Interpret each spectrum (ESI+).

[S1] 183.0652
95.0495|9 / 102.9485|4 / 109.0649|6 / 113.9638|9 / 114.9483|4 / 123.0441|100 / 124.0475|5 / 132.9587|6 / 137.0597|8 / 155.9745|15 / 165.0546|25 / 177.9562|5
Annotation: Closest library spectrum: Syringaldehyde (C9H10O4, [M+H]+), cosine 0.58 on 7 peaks; too weak to name it. Retention 1.0 min.

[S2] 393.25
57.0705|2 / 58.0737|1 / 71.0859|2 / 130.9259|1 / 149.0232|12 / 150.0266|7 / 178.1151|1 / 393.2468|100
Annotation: By mass alone: 71.0859 C5H11+, 57.0705 C4H9+. Retention 1.3 min.

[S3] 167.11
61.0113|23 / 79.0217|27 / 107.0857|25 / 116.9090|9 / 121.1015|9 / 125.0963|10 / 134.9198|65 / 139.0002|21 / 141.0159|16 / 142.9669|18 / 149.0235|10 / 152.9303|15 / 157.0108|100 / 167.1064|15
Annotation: No confident match or formula. Retention 1.4 min.

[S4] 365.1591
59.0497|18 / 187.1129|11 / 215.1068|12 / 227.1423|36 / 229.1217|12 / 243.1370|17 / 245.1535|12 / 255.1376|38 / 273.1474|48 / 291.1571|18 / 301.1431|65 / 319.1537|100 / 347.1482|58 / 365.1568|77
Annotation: By mass alone: 59.0497 C3H7O+. Retention 1.4 min.

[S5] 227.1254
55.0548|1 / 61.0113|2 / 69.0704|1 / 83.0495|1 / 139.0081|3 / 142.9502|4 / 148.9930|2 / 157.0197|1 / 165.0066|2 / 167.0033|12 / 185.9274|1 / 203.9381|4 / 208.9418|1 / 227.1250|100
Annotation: By mass alone: 69.0704 C5H9+, 55.0548 C4H7+. Retention 1.5 min.

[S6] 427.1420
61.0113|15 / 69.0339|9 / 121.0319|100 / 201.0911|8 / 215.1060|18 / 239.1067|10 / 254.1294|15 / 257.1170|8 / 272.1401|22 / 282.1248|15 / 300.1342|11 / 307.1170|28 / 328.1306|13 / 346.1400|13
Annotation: By mass alone: 69.0339 C4H5O+. Retention 1.5 min.

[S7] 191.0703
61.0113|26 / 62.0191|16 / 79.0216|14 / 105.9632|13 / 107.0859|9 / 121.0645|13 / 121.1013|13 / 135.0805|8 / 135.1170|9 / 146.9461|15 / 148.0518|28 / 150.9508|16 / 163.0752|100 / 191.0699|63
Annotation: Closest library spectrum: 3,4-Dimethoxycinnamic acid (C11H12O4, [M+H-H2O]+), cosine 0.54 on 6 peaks; too weak to name it. Retention 1.7 min.

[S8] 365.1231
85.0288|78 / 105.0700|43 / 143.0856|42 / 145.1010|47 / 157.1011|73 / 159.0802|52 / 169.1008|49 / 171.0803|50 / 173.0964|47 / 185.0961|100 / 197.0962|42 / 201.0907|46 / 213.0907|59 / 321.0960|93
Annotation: By mass alone: 169.1008 C13H13+, 157.1011 C12H13+, 143.0856 C11H11+, 105.0700 C8H9+, 85.0288 C4H5O2+. Retention 1.8 min.

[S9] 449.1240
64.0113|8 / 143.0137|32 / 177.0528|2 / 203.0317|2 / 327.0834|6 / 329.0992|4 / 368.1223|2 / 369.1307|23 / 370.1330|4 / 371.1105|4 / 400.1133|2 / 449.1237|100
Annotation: Unknown. Retention 1.8 min.

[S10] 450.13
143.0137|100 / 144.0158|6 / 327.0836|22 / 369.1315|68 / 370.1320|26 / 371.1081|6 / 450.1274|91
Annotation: Unassigned. Retention 1.8 min.

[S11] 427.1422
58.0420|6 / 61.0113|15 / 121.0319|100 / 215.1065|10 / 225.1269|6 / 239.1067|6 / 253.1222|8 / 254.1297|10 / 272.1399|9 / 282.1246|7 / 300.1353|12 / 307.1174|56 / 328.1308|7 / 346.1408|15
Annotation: Unassigned. Retention 1.9 min.

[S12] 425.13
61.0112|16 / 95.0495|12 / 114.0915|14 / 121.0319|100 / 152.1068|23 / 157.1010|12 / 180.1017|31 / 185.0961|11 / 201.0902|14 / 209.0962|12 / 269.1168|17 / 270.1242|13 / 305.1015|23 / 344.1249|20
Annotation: By mass alone: 157.1010 C12H13+. Retention 1.9 min.

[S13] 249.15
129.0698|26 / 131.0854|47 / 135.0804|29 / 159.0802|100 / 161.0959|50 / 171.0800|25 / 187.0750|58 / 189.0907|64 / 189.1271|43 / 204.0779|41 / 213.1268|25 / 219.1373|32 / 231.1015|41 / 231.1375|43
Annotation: By mass alone: 131.0854 C10H11+, 129.0698 C10H9+. Retention 2.1 min.

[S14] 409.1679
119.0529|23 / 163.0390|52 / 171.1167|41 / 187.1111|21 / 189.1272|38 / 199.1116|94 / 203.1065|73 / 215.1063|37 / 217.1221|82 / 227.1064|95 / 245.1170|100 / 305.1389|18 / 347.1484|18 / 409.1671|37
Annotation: By mass alone: 171.1167 C13H15+. Retention 2.2 min.

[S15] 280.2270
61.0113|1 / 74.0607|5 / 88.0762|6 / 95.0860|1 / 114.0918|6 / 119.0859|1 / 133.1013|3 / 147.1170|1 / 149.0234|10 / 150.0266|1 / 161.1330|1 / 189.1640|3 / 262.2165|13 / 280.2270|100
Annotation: By mass alone: 161.1330 C12H17+, 119.0859 C9H11+, 95.0860 C7H11+, 88.0762 C4H10NO+, 74.0607 C3H8NO+. Retention 2.2 min.

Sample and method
Organism: Euphorbiaceae
Acquired on: Q-Exactive Plus
Preparation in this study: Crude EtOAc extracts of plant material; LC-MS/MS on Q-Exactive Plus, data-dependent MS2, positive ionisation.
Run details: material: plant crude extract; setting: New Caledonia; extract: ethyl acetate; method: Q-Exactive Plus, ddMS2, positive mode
Dataset: New Caledonian Euphorbiaceae part2
